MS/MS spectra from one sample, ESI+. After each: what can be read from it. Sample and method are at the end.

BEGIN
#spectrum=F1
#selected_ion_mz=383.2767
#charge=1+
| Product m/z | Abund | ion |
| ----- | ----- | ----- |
| 383.2791 | 100 | precursor |
| 95.0857 | 4 | C7H11+ |
| 81.0699 | 3 | C6H9+ |
| 263.2375 | 2 | C18H31O+ |
| 67.0541 | 2 | C5H7+ |
| 109.1017 | 2 | C8H13+ |
| 215.0235 | 2 |  |
| 335.1670 | 2 |  |
| 243.0580 | 2 |  |
| 245.2296 | 2 |  |
| 83.0858 | 2 | C6H11+ |
| 336.1672 | 1 |  |
| 199.0270 | 1 |  |
| 85.0279 | 1 | C4H5O2+ |
| 335.9196 | 1 |  |
| 152.1144 | 1 |  |
| 107.0858 | 1 | C8H11+ |
| 153.0225 | 1 |  |
| 57.0699 | 1 | C4H9+ |
| 55.0547 | 1 | C4H7+ |
| 69.0696 | 1 | C5H9+ |
| 75.9837 | 1 |  |
END
Best ion formula, uncertain: C20H40NaO5+. This spectrum alone may not be enough to confirm it. The spectrum may be mixed. RT 960 s. Energy setting: 32.

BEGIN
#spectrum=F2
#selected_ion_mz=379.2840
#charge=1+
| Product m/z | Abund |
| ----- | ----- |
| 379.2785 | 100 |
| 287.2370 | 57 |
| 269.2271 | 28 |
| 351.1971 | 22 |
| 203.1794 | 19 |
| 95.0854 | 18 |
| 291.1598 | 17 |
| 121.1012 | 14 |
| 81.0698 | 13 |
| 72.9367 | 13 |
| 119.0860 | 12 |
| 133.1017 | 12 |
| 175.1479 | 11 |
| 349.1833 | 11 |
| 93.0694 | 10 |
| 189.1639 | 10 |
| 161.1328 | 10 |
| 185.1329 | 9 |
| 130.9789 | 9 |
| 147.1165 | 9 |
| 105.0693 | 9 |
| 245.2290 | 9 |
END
Low-mass fragments fit 161.1328 C12H17+, 147.1165 C11H15+, 133.1017 C10H13+, 121.1012 C9H13+, 119.0860 C9H11+, 95.0854 C7H11+, 93.0694 C7H9+, 81.0698 C6H9+. The spectrum may be mixed. RT 961 s. Energy setting: 32.

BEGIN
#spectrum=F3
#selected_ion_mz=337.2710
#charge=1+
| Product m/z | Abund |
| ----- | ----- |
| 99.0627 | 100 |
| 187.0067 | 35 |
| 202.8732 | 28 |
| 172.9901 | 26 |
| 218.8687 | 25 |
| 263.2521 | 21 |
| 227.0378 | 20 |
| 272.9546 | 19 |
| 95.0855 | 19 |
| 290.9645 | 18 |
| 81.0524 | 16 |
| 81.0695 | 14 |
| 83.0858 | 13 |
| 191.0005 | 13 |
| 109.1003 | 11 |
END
Low-mass fragments fit 95.0855 C7H11+, 83.0858 C6H11+, 81.0695 C6H9+. RT 963 s. Energy setting: 32.

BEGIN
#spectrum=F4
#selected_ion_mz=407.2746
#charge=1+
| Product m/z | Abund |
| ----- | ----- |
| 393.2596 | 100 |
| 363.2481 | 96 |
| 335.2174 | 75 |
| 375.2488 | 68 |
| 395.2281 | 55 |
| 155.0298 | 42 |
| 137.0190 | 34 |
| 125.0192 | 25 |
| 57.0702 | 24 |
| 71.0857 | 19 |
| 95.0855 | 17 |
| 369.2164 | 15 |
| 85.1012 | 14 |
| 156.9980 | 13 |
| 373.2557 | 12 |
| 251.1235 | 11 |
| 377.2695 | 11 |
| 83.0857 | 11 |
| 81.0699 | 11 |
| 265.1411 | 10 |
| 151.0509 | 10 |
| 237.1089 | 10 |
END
Mass differences fit CH4O to 375.2488. Low-mass fragments fit 95.0855 C7H11+, 85.1012 C6H13+, 83.0857 C6H11+, 81.0699 C6H9+, 71.0857 C5H11+, 57.0702 C4H9+. Candidate ion formulas, none certain: C19H39N2O7+ (77% of fragment height). RT 964 s. Energy setting: 32.

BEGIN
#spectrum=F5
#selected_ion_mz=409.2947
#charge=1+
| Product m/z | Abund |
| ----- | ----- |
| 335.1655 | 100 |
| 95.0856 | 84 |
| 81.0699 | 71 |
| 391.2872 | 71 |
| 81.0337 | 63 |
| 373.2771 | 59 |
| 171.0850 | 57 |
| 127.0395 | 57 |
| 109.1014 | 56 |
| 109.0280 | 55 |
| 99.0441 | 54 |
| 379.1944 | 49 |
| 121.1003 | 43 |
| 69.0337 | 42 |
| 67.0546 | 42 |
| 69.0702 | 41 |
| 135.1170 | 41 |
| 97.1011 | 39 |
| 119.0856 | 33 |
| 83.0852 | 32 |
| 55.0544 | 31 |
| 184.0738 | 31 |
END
Low-mass fragments fit 135.1170 C10H15+, 127.0395 C6H7O3+, 119.0856 C9H11+, 109.1014 C8H13+, 99.0441 C5H7O2+, 97.1011 C7H13+, 95.0856 C7H11+, 83.0852 C6H11+, 81.0699 C6H9+, 81.0337 C5H5O+, 69.0702 C5H9+, 69.0337 C4H5O+, 67.0546 C5H7+, 55.0544 C4H7+. RT 966 s. Energy setting: 32.

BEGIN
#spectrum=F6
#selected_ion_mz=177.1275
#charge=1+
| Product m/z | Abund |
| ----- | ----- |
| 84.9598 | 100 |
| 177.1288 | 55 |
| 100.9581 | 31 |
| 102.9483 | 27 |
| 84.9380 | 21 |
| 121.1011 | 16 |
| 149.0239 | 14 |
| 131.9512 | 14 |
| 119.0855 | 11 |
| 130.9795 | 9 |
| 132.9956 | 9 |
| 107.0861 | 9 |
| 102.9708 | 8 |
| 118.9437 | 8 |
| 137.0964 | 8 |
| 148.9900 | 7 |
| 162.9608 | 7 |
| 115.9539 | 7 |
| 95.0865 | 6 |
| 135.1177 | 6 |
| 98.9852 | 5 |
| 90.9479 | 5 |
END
Best ion formula, uncertain: C12H17O+. Possibly formed in the source. Much of the strong signal is not assigned to this ion. The spectrum may be mixed. RT 963 s. Energy setting: 32.

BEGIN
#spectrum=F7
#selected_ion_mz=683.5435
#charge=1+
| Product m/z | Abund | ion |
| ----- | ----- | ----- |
| 353.2664 | 100 | C19H38NaO4+ |
| 371.2666 | 4 |  |
END
Best ion formula, uncertain: C38H76NaO8+. RT 964 s. Energy setting: 32.

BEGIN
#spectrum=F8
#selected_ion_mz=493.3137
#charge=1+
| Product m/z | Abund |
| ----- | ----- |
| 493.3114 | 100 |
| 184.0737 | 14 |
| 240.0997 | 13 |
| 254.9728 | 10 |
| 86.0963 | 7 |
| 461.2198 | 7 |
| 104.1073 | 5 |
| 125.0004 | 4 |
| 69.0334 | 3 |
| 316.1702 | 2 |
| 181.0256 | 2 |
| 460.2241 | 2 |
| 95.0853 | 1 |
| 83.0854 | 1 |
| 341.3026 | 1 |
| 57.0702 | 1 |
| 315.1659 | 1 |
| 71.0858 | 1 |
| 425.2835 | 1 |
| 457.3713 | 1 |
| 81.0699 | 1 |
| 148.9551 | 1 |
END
Low-mass fragments fit 104.1073 C5H14NO+, 95.0853 C7H11+, 86.0963 C5H12N+, 83.0854 C6H11+, 81.0699 C6H9+, 71.0858 C5H11+, 69.0334 C4H5O+, 57.0702 C4H9+. Often a marker: 104.1073 (choline); isomers are possible. RT 967 s. Energy setting: 32.

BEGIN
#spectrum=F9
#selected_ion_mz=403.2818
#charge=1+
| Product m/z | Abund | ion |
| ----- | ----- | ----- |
| 403.2816 | 100 | precursor |
| 69.0337 | 15 | C4H5O+ |
| 129.0548 | 12 | C6H9O3+ |
| 111.0442 | 8 | C6H7O2+ |
| 83.0492 | 6 | C5H7O+ |
| 71.0858 | 6 | C5H11+ |
| 57.0702 | 5 | C4H9+ |
| 95.0857 | 5 | C7H11+ |
| 239.2372 | 4 | C16H31O+ |
| 85.1011 | 3 | C6H13+ |
| 81.0699 | 3 | C6H9+ |
| 109.1012 | 3 | C8H13+ |
| 85.0286 | 3 | C4H5O2+ |
| 99.0438 | 3 | C5H7O2+ |
| 81.0335 | 2 | C5H5O+ |
| 57.0338 | 2 | C3H5O+ |
| 83.0857 | 2 | C6H11+ |
| 91.0391 | 2 | C3H7O3+ |
| 385.2921 | 2 |  |
| 55.0546 | 2 | C4H7+ |
| 87.0440 | 2 | C4H7O2+ |
| 147.0653 | 2 | C6H11O4+ |
END
Best ion formula, uncertain: C23H40NaO4+. Another ion of the same compound would help confirm this. RT 965 s. Energy setting: 32.

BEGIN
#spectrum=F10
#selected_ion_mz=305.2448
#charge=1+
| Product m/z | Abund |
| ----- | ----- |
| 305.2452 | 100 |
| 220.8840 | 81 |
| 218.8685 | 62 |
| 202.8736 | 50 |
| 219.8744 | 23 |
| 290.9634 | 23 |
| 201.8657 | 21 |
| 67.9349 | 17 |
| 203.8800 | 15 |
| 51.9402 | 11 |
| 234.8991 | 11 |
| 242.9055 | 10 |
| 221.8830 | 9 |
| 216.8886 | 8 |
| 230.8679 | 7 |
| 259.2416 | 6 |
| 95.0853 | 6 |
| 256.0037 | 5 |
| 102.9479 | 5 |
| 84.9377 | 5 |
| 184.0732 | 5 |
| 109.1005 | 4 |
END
Composition C18H34NaO2+; not identified further. Another ion of the same compound would help confirm this. Much of the strong signal is not assigned to this ion. The spectrum may be mixed. RT 965 s. Energy setting: 32.

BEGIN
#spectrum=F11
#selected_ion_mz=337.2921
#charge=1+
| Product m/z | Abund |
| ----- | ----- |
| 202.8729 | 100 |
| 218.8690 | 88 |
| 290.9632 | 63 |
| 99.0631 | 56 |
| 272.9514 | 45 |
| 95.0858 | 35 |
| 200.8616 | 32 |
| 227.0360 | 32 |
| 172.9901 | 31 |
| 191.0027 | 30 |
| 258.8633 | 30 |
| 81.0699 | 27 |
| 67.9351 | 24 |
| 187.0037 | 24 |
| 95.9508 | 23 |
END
Low-mass fragments fit 95.0858 C7H11+, 81.0699 C6H9+. The spectrum may be mixed. RT 965 s. Energy setting: 32.

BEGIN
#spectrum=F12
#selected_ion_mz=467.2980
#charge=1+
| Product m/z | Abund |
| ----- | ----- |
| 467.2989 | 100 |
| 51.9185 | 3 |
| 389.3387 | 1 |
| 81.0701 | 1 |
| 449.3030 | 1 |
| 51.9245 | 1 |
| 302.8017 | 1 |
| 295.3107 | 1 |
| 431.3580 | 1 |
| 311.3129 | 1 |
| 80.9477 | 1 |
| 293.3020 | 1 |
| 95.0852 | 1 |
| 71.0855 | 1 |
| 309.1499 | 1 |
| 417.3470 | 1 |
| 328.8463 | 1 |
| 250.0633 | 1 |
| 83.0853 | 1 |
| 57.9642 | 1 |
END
Low-mass fragments fit 95.0852 C7H11+, 83.0853 C6H11+, 81.0701 C6H9+, 71.0855 C5H11+. RT 968 s. Energy setting: 32.

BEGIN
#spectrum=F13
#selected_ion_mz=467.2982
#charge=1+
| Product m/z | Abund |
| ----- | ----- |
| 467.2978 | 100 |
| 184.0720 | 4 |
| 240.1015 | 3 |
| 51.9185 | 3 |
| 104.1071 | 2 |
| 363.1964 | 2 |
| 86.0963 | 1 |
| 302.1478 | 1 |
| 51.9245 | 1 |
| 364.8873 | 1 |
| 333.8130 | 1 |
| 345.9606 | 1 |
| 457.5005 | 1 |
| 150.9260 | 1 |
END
Low-mass fragments fit 104.1071 C5H14NO+, 86.0963 C5H12N+. Often a marker: 104.1071 (choline); isomers are possible. RT 963 s. Energy setting: 32.

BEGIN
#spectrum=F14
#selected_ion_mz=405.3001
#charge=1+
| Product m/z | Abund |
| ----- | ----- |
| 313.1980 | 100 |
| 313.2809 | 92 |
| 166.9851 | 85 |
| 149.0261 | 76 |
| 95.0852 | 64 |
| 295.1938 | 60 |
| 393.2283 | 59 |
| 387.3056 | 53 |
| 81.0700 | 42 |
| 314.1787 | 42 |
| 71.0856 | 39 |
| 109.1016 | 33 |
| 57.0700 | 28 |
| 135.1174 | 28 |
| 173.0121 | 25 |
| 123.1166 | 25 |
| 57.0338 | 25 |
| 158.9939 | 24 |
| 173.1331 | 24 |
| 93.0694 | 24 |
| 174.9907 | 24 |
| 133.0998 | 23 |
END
Best ion formula, uncertain: C25H41O4+. RT 963 s. Energy setting: 32.

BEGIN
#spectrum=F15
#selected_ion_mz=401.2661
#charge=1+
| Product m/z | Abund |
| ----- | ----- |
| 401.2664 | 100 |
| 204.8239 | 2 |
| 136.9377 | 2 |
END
Composition C23H38NaO4+; not identified further. Another ion of the same compound would help confirm this. RT 959 s. Energy setting: 32.

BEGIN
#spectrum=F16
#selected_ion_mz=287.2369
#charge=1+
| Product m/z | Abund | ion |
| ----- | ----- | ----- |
| 287.2373 | 100 | precursor |
| 269.2258 | 18 | C20H29+ loss of H2O |
| 220.8846 | 10 |  |
| 171.1170 | 8 | C13H15+ |
| 203.1800 | 6 | C15H23+ loss of C5H8O |
| 105.0698 | 6 | C8H9+ |
| 57.0701 | 6 | C4H9+ |
| 185.1330 | 5 | C14H17+ |
| 119.0856 | 5 | C9H11+ |
| 218.8667 | 5 |  |
| 133.1018 | 5 | C10H13+ |
| 131.0858 | 5 | C10H11+ |
| 157.1019 | 5 | C12H13+ |
| 145.1015 | 4 | C11H13+ |
| 184.0742 | 4 |  |
| 71.0858 | 4 | C5H11+ |
| 175.1116 | 4 | C12H15O+ |
| 149.0961 | 3 | C10H13O+ |
| 81.0699 | 3 | C6H9+ |
| 104.1068 | 3 |  |
| 161.0957 | 3 | C11H13O+ |
| 95.0854 | 3 | C7H11+ |
END
A weak lead: FA 20:4, C20H32O2, [M+H-H2O]+. RT 961 s. Energy setting: 32.

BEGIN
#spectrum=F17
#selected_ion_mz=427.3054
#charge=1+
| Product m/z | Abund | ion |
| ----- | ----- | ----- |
| 391.2837 | 100 | C24H39O4+ loss of 2 H2O |
| 95.0857 | 94 | C7H11+ |
| 97.0286 | 93 | C5H5O2+ |
| 265.2525 | 85 | C18H33O+ |
| 81.0700 | 79 | C6H9+ |
| 81.0337 | 78 | C5H5O+ |
| 373.2739 | 76 | C24H37O3+ loss of 3 H2O |
| 109.1014 | 59 | C8H13+ |
| 127.0391 | 57 | C6H7O3+ |
| 409.2970 | 57 |  |
| 121.1012 | 56 | C9H13+ |
| 83.0856 | 55 | C6H11+ |
| 69.0701 | 55 | C5H9+ |
| 97.1014 | 52 | C7H13+ |
| 135.1169 | 52 | C10H15+ |
| 67.0545 | 48 | C5H7+ |
| 69.0336 | 43 | C4H5O+ |
| 99.0443 | 41 | C5H7O2+ |
| 107.0858 | 39 | C8H11+ |
| 93.0701 | 36 | C7H9+ |
| 357.1162 | 36 |  |
| 247.2440 | 32 |  |
END
Composition C24H43O6+; not identified further. A better scan would help confirm this. RT 960 s. Energy setting: 32.

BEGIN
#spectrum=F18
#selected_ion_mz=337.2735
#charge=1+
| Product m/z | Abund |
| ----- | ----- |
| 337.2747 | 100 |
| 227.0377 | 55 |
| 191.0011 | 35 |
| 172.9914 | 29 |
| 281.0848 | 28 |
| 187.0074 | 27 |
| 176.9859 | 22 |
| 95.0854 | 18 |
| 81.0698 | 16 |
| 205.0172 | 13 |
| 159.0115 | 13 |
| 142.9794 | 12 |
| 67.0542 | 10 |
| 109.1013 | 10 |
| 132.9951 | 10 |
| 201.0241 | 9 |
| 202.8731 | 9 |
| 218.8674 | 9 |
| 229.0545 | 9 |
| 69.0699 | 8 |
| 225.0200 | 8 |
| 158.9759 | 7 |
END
Composition C21H37O3+; not identified further. Another ion of the same compound would help confirm this. Much of the strong signal is not assigned to this ion. The spectrum may be mixed. RT 962 s. Energy setting: 32.

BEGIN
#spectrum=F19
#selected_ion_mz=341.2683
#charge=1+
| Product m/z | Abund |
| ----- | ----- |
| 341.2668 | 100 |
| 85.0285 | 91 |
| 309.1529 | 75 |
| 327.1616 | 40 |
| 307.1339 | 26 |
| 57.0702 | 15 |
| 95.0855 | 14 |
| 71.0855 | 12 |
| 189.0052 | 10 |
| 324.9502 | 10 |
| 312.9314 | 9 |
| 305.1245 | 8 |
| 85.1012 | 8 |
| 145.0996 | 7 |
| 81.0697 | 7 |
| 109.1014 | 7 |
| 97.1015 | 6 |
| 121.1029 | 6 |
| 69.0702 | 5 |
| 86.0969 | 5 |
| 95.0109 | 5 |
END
Low-mass fragments fit 109.1014 C8H13+, 97.1015 C7H13+, 95.0855 C7H11+, 86.0969 C5H12N+, 85.1012 C6H13+, 85.0285 C4H5O2+, 81.0697 C6H9+, 71.0855 C5H11+, 69.0702 C5H9+, 57.0702 C4H9+. RT 966 s. Energy setting: 32.

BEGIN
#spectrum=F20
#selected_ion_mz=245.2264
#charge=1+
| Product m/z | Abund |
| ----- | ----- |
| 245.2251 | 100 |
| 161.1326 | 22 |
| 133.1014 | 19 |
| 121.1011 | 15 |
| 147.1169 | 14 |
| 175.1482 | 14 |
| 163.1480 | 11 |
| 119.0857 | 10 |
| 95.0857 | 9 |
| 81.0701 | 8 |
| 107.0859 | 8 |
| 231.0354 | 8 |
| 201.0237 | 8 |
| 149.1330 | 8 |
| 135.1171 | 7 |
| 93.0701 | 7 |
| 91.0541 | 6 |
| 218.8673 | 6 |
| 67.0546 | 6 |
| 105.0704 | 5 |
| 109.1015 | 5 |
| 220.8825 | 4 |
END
Candidate ion formulas, none certain: C18H29+ (87% of fragment height). If C18H29+: main product ions: 175.1482 C13H19+, 163.1480 C12H19+, 161.1326 C12H17+, 149.1330 C11H17+, 147.1169 C11H15+, 135.1171 C10H15+, 133.1014 C10H13+, 121.1011 C9H13+, 119.0857 C9H11+, 109.1015 C8H13+, 107.0859 C8H11+, 105.0704 C8H9+, 95.0857 C7H11+, 93.0701 C7H9+, 91.0541 C7H7+, 81.0701 C6H9+, 67.0546 C5H7+. RT 963 s. Energy setting: 32.

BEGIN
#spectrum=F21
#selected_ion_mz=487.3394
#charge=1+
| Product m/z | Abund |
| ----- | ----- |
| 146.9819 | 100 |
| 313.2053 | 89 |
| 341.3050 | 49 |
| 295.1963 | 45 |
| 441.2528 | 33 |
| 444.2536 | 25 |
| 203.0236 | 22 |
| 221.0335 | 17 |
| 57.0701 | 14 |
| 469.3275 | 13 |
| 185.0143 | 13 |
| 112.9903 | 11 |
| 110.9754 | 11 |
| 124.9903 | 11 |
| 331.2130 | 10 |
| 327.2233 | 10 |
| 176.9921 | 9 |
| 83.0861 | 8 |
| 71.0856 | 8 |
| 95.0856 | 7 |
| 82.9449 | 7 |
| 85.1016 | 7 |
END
Low-mass fragments fit 95.0856 C7H11+, 85.1016 C6H13+, 83.0861 C6H11+, 71.0856 C5H11+, 57.0701 C4H9+. RT 965 s. Energy setting: 32.

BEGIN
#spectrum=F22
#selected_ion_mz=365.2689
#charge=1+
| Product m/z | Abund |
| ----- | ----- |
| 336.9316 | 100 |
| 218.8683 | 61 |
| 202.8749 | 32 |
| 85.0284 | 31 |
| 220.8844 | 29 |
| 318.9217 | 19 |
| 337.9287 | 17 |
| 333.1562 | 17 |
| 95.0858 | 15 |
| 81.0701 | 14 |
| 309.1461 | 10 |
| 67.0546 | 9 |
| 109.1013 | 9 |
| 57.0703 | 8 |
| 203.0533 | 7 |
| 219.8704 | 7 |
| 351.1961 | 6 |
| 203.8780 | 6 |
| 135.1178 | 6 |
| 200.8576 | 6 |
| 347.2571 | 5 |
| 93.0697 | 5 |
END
Best ion formula, uncertain: C22H37O4+. Another ion of the same compound would help confirm this. RT 960 s. Energy setting: 32.

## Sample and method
Organism: Homo sapiens
Instrument: Thermo Q Exactive HF-X Orbitrap
Sample metadata: run type: standard; material: NIST SRM 1950 blood plasma; chromatography: Reversed phase; Acquity UPLC HSS T3 C18 (100 x 2.1mm, 1.8um)
Project: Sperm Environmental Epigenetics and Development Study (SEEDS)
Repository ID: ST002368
